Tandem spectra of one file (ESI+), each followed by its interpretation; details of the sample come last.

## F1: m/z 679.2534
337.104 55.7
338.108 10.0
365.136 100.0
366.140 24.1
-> Ranked ion formulas (unconfirmed): C40H39O10+ (92% of fragment height). Observed at 1.7 min.

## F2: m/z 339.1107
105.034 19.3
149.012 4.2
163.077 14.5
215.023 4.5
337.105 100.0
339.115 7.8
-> [M+Na]+ of C18H18O5; best candidate, uncertain: Diethylene glycol dibenzoate, O=C(OCCOCCOC(=O)c1ccccc1)c1ccccc1. The selected precursor is its M+2 isotope peak. Observed at 1.8 min.

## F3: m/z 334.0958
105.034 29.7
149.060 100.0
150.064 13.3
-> Not annotated. Observed at 2.1 min.

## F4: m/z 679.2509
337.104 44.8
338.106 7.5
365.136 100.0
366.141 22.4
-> Ranked ion formulas (unconfirmed): C29H43O18+ (96% of fragment height). Observed at 2.2 min.

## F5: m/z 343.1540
105.034 100.0 = C7H5O+
106.038 13.8
163.075 95.5 = C10H11O2+
164.078 9.6
215.023 5.0
-> [M+H]+ of C20H22O5; best candidate, uncertain: Di(propylene glycol) dibenzoate, CC(COCC(C)OC(=O)c1ccccc1)OC(=O)c1ccccc1. Likely class: Benzene and substituted derivatives. Observed at 2.2 min.
Possible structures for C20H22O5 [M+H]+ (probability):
  Di(propylene glycol) dibenzoate, CC(COCC(C)OC(=O)c1ccccc1)OC(=O)c1ccccc1 0.61
  2-(2-benzoyloxypropoxy)propyl benzoate, CC(COC(=O)c1ccccc1)OCC(C)OC(=O)c1ccccc1 0.11
  3-(3-benzoyloxypropoxy)propyl benzoate, O=C(OCCCOCCCOC(=O)c1ccccc1)c1ccccc1 0.10
  2-(1-benzoyloxypropan-2-yloxy)propyl benzoate, CC(COC(=O)c1ccccc1)OC(C)COC(=O)c1ccccc1 0.09
  other 0.09

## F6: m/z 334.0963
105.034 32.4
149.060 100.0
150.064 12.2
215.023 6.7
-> Not annotated. Observed at 2.6 min.

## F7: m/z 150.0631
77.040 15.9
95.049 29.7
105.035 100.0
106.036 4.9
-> Composition C9H9O2+; not identified further. The selected precursor is its M+1 isotope peak. Observed at 2.7 min.

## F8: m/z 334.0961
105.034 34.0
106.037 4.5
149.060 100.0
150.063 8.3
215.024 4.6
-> Unknown. Observed at 3.1 min.

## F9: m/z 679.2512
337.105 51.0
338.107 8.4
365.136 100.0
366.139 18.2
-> Ion formula probably C38H40NaO10+. Another ion of the same compound would help confirm this. Observed at 3.3 min.

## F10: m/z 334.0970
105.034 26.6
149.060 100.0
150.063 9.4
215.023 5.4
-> No annotation. Observed at 3.7 min.

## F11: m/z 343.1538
105.034 97.3 = C7H5O+
106.036 9.0
163.075 100.0 = C10H11O2+
164.079 11.0
-> [M+H]+ of C20H22O5; best candidate, uncertain: Di(propylene glycol) dibenzoate, CC(COCC(C)OC(=O)c1ccccc1)OC(=O)c1ccccc1. Likely class: Benzene and substituted derivatives. Observed at 3.8 min.
Possible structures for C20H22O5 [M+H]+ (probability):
  Di(propylene glycol) dibenzoate, CC(COCC(C)OC(=O)c1ccccc1)OC(=O)c1ccccc1 0.61
  2-(2-benzoyloxypropoxy)propyl benzoate, CC(COC(=O)c1ccccc1)OCC(C)OC(=O)c1ccccc1 0.11
  3-(3-benzoyloxypropoxy)propyl benzoate, O=C(OCCCOCCCOC(=O)c1ccccc1)c1ccccc1 0.10
  2-(1-benzoyloxypropan-2-yloxy)propyl benzoate, CC(COC(=O)c1ccccc1)OC(C)COC(=O)c1ccccc1 0.09
  other 0.09

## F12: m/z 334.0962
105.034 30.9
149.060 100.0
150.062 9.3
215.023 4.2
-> Ranked ion formulas (unconfirmed): C15H17N3O4P+ (95% of fragment height). Observed at 4.2 min.

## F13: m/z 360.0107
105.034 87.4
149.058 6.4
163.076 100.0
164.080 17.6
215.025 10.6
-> Ranked ion formulas (unconfirmed): C15H10N3O4S2+ (100% of fragment height). Observed at 4.2 min.

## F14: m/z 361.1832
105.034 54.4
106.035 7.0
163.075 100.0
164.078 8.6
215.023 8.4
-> Ion formula probably C20H26NO5+. The selected precursor is its M+1 isotope peak. Observed at 4.3 min.

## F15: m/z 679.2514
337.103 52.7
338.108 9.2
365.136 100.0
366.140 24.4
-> Ranked ion formulas (unconfirmed): C40H39O10+ (97% of fragment height). Observed at 4.4 min.

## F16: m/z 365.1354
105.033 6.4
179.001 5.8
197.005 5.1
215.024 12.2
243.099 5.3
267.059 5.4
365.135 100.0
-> Ion formula probably C20H22NaO5+. This scan alone may not settle the call. Observed at 4.7 min.

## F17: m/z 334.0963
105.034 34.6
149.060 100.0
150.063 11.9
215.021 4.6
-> Ranked ion formulas (unconfirmed): C15H17N3O4P+ (96% of fragment height). Observed at 4.8 min.

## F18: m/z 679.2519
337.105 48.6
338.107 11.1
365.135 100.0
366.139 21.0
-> Ranked ion formulas (unconfirmed): C40H39O10+ (100% of fragment height). Observed at 4.8 min.

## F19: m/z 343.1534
105.034 100.0 = C7H5O+
106.037 10.9
163.075 95.9 = C10H11O2+
164.081 11.4
-> [M+H]+ of C20H22O5; best candidate, uncertain: Di(propylene glycol) dibenzoate, CC(COCC(C)OC(=O)c1ccccc1)OC(=O)c1ccccc1. Likely class: Benzene and substituted derivatives. Observed at 4.9 min.
Possible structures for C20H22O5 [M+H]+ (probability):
  Di(propylene glycol) dibenzoate, CC(COCC(C)OC(=O)c1ccccc1)OC(=O)c1ccccc1 0.61
  2-(2-benzoyloxypropoxy)propyl benzoate, CC(COC(=O)c1ccccc1)OCC(C)OC(=O)c1ccccc1 0.11
  3-(3-benzoyloxypropoxy)propyl benzoate, O=C(OCCCOCCCOC(=O)c1ccccc1)c1ccccc1 0.10
  2-(1-benzoyloxypropan-2-yloxy)propyl benzoate, CC(COC(=O)c1ccccc1)OC(C)COC(=O)c1ccccc1 0.09
  other 0.09

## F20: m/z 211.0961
95.051 12.1 = C6H7O+
105.035 100.0 = C7H5O+ benzoyl
106.036 5.4
149.060 49.4 = C9H9O2+ (*CCOC(=O)c1ccccc1)
-> Likely 2-(2-Hydroxyethoxy)ethyl benzoate, O=C(OCCOCCO)c1ccccc1 (C11H14O4, [M+H]+). Likely class: Benzene and substituted derivatives. Observed at 5.1 min.
Possible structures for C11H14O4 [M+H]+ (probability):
  2-(2-Hydroxyethoxy)ethyl benzoate, O=C(OCCOCCO)c1ccccc1 0.75
  other 0.25

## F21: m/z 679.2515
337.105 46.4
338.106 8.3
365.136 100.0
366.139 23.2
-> Ranked ion formulas (unconfirmed): C40H39O10+ (93% of fragment height). Observed at 5.4 min.

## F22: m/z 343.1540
105.034 100.0 = C7H5O+
106.038 9.2
149.013 4.4
163.075 95.7 = C10H11O2+
164.080 14.1
197.014 4.9
-> [M+H]+ of C20H22O5; best candidate, uncertain: Di(propylene glycol) dibenzoate, CC(COCC(C)OC(=O)c1ccccc1)OC(=O)c1ccccc1. Likely class: Benzene and substituted derivatives. Observed at 5.4 min.
Possible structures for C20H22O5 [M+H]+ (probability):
  Di(propylene glycol) dibenzoate, CC(COCC(C)OC(=O)c1ccccc1)OC(=O)c1ccccc1 0.61
  2-(2-benzoyloxypropoxy)propyl benzoate, CC(COC(=O)c1ccccc1)OCC(C)OC(=O)c1ccccc1 0.11
  3-(3-benzoyloxypropoxy)propyl benzoate, O=C(OCCCOCCCOC(=O)c1ccccc1)c1ccccc1 0.10
  2-(1-benzoyloxypropan-2-yloxy)propyl benzoate, CC(COC(=O)c1ccccc1)OC(C)COC(=O)c1ccccc1 0.09
  other 0.09

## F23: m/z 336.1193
105.034 84.9 = C7H5O+
106.040 28.7
149.060 100.0 = C9H9O2+
150.063 32.9
151.007 14.2
178.998 12.8
197.011 64.7
198.016 13.3
215.022 53.4
285.065 11.6
336.121 35.7 = C18H19NNaO4+ (precursor)
-> Ion formula probably C18H19NNaO4+. Observed at 5.6 min.
Possible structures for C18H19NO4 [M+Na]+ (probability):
  Coumarin 314, CCOC(=O)c1cc2cc3c4c(c2oc1=O)CCCN4CCC3 0.20
  other 0.80

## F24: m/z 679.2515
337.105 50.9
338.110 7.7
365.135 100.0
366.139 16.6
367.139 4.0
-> C38H40NaO10+; most likely C19H20O5 as [2M+Na]+. No structure assigned. Another ion of the same compound would help confirm this. Observed at 6.4 min.

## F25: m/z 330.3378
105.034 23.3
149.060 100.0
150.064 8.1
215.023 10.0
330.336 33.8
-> Composition C20H44NO2+; not identified further. Observed at 6.8 min.

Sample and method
Mass spectrometer: maXis
Sample metadata: run type: blank; method: C18 RP-UPLC maXis Impact positive mode
